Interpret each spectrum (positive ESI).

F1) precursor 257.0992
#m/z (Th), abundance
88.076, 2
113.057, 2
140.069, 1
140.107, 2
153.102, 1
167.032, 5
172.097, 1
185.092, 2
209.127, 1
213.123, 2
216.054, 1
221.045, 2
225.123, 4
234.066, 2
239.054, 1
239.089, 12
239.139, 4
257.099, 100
Ion formula probably C10H18NaO6+. This scan alone may not settle the call. tR 229 s.

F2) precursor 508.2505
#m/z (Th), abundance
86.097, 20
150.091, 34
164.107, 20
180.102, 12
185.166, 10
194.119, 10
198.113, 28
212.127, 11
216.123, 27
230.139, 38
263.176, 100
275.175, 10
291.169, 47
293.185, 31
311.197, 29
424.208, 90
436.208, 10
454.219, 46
Likely formula C21H37N3O11 ([M+H]+, ion C21H38N3O11+). tR 230 s.
Assigned peaks: 86.097 C5H12N+; 150.091 C9H12NO+; 164.107 C10H14NO+; 180.102 C10H14NO2+; 185.166 C10H21N2O+; 194.119 C11H16NO2+; 198.113 C10H16NO3+; 212.127 C11H18NO3+; 216.123 C10H18NO4+; 230.139 C11H20NO4+; 263.176 C15H23N2O2+; 275.175 C16H23N2O2+; 293.185 C16H25N2O3+; 311.197 C16H27N2O4+ loss of C5H11NO7; 424.208 C20H30N3O7+ loss of CH8O4; 436.208 C21H30N3O7+ loss of H8O4; 454.219 C21H32N3O8+ loss of 3 H2O

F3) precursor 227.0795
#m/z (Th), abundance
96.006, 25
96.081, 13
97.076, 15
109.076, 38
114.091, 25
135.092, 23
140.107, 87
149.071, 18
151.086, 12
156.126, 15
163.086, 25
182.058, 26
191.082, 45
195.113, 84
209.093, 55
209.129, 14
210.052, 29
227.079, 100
Composition C11H12N2NaO2+; not identified further. This scan alone may not settle the call. tR 233 s.

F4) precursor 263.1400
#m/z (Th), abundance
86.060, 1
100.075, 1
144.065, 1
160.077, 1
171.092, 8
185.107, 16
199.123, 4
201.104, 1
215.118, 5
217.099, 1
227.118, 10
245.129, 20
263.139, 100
Likely formula C14H18N2O3 ([M+H]+, ion C14H19N2O3+). tR 234 s.
Assigned peaks: 86.060 C4H8NO+ loss of C10H11NO2; 100.075 C5H10NO+ loss of C9H9NO2; 144.065 C6H10NO3+ loss of C8H9N; 160.077 C10H10NO+ loss of C4H9NO2; 171.092 C11H11N2+ loss of C3H8O3; 185.107 C12H13N2+ loss of C2H6O3; 199.123 C13H15N2+ loss of CH2O2 + H2O; 215.118 C13H15N2O+ loss of CH4O2; 227.118 C14H15N2O+ loss of 2 H2O; 245.129 C14H17N2O2+ loss of H2O; 263.139 precursor

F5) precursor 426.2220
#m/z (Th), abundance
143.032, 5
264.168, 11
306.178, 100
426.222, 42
Likely formula C18H33N3O7 ([M+Na]+, ion C18H33N3NaO7+). Class: Carboxylic acids and derivatives. Another ion of the same compound would help confirm this. tR 234 s.
Assigned peaks: 143.032 C4H8NaO4+; 264.168 C12H23N3NaO2+ loss of C6H10O5; 306.178 C14H25N3NaO3+ loss of C4H8O4; 426.222 precursor

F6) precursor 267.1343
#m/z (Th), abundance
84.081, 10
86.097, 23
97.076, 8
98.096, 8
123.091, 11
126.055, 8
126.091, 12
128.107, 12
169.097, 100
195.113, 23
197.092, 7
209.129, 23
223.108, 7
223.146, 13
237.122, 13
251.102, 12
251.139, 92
Likely H-Thr-Phe-OH, CC(O)C(N)C(=O)NC(Cc1ccccc1)C(=O)O or a close isomer (C13H18N2O4, [M+H]+). Class: Carboxylic acids and derivatives. This scan alone may not settle the call. tR 235 s.
Possible structures for C13H18N2O4 [M+H]+ (probability): 0.73 H-Thr-Phe-OH, CC(O)C(N)C(=O)NC(Cc1ccccc1)C(=O)O; 0.27 other
Assigned peaks: 84.081 C5H10N+ loss of C8H9NO4; 86.097 C5H12N+ loss of C8H7NO4; 97.076 C5H9N2+ loss of C8H10O4; 98.096 C6H12N+ loss of C7H7NO4; 123.091 C7H11N2+ loss of C6H8O4; 126.055 C6H8NO2+ loss of C7H11NO2; 126.091 C7H12NO+ loss of C6H7NO3; 128.107 C7H14NO+ loss of C6H5NO3; 169.097 C8H13N2O2+ loss of C5H6O2; 195.113 C10H15N2O2+ loss of C3H4O2; 197.092 C9H13N2O3+ loss of C4H6O; 209.129 C11H17N2O2+ loss of C2H2O2; 223.108 C11H15N2O3+ loss of C2H4O; 223.146 C12H19N2O2+ loss of CO2; 237.122 C12H17N2O3+ loss of CH2O; 251.102 C12H15N2O4+ loss of CH4

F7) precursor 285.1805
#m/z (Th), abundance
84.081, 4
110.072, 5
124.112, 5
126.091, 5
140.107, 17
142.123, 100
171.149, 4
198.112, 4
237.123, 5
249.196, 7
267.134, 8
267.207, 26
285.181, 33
Ion formula probably C14H25N2O4+. This scan alone may not settle the call. tR 238 s.
Assigned peaks: 84.081 C5H10N+; 124.112 C8H14N+ loss of C6H11NO4; 126.091 C7H12NO+ loss of C7H13NO3; 140.107 C8H14NO+ loss of C6H11NO3; 142.123 C8H16NO+ loss of C6H9NO3; 171.149 C9H19N2O+ loss of C5H6O3; 198.112 C10H16NO3+ loss of C4H9NO; 237.123 C12H17N2O3+ loss of C2H8O; 285.181 precursor

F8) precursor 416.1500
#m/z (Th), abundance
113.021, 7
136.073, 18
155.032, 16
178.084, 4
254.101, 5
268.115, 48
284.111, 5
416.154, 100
Formula candidates: C20H27NNaO5S+ (92% of fragment height). tR 239 s.

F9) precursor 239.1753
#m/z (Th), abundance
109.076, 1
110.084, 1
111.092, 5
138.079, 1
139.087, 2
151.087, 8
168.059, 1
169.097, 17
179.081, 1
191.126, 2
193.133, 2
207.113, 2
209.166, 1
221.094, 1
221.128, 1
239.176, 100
Ion formula probably C13H23N2O2+. tR 243 s.
Assigned peaks: 109.076 C6H9N2+ loss of C7H14O2; 111.092 C6H11N2+ loss of C7H12O2; 139.087 C7H11N2O+ loss of C6H12O; 151.087 C8H11N2O+ loss of C5H12O; 169.097 C8H13N2O2+ loss of C5H10; 193.133 C11H17N2O+ loss of C2H6O; 209.166 C12H21N2O+ loss of CH2O; 239.176 precursor

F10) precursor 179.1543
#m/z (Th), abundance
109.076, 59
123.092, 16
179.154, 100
Likely formula C11H18N2 ([M+H]+, ion C11H19N2+). tR 246 s.
Assigned peaks: 109.076 C6H9N2+ loss of C5H10; 123.092 C7H11N2+ loss of C4H8; 179.154 precursor

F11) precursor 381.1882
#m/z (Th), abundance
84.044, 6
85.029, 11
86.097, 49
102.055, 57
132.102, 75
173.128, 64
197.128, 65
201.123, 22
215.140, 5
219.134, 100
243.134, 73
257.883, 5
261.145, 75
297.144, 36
Likely formula C15H28N2O9 ([M+H]+, ion C15H29N2O9+). Class: Carboxylic acids and derivatives. tR 247 s.
Assigned peaks: 84.044 C4H6NO+; 85.029 C4H5O2+; 86.097 C5H12N+; 102.055 C4H8NO2+; 132.102 C6H14NO2+; 173.128 C8H17N2O2+; 197.128 C10H17N2O2+ loss of C5H12O7; 201.123 C9H17N2O3+ loss of C6H12O6; 215.140 C10H19N2O3+ loss of C5H10O6; 219.134 C9H19N2O4+ loss of C6H10O5; 243.134 C11H19N2O4+ loss of C4H10O5; 261.145 C11H21N2O5+ loss of C4H8O4; 297.144 C14H21N2O5+ loss of CH8O4

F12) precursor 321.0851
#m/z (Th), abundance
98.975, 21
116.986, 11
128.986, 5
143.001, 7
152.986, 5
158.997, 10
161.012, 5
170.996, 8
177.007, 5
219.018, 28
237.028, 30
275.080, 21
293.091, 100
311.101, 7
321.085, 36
Reads as metal adduct ion. tR 247 s.

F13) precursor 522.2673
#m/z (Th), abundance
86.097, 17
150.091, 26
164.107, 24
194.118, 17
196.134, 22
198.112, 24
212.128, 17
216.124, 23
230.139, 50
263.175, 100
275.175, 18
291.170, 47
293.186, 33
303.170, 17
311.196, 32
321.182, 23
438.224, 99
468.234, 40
Precursor loses 3 H2O to 468.234. Small ions: 86.097 C5H12N+. tR 248 s.

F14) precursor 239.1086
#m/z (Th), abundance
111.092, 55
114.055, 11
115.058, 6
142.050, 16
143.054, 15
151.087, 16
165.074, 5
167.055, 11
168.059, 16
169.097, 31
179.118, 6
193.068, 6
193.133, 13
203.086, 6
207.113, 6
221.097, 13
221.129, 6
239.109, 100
Precursor loses H2O to 221.097, 2 H2O to 203.086. tR 248 s.

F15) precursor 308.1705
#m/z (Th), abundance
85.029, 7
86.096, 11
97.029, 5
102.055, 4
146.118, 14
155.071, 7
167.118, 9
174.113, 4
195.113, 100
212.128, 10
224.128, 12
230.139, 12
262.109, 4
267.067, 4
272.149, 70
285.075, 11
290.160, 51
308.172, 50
Likely formula C13H25NO7 ([M+H]+, ion C13H26NO7+). tR 248 s.
Assigned peaks: 85.029 C4H5O2+; 86.096 C5H12N+; 97.029 C5H5O2+; 102.055 C4H8NO2+; 146.118 C7H16NO2+ loss of C6H10O5; 155.071 C8H11O3+ loss of C5H15NO4; 174.113 C8H16NO3+ loss of C5H10O4; 212.128 C11H18NO3+ loss of C2H8O4; 224.128 C12H18NO3+ loss of CH8O4; 230.139 C11H20NO4+ loss of C2H6O3; 272.149 C13H22NO5+ loss of 2 H2O; 290.160 C13H24NO6+ loss of H2O; 308.172 precursor

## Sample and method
Organism or sample type: Fusarium culmorum and Serratia plymuthica
Acquired on: Q-Exactive
Preparation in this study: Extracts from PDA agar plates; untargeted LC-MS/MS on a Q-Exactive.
Treatment: co-culture interaction zone
Medium: PDA agar
Dataset: Fusarium - Serratia Interaction
